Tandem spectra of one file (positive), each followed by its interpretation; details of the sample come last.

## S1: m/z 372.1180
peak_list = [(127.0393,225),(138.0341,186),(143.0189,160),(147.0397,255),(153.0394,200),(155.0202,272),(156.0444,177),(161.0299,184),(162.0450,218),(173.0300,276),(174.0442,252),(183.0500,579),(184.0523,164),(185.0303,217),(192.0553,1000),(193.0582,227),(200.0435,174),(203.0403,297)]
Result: Losses from the precursor: C6H12O6 to 192.0553. Observed at 0.2 min.

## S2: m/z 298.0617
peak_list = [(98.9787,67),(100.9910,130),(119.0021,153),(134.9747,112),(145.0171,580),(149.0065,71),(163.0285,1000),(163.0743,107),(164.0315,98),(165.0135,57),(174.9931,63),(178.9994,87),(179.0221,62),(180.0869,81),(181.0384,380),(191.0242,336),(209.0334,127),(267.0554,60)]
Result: Not annotated. Observed at 0.3 min.

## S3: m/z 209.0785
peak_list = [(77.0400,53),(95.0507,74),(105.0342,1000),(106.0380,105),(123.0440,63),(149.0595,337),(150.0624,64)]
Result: Formula candidates: C11H13O4+ 0.29; C9H14NaO4+ 0.09. Losses from the precursor: C2H4O2 to 149.0595. Observed at 0.9 min.

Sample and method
MS platform: maXis
Run details: material: swab
Title: International Space Station Swab Testing - Maxis
Repository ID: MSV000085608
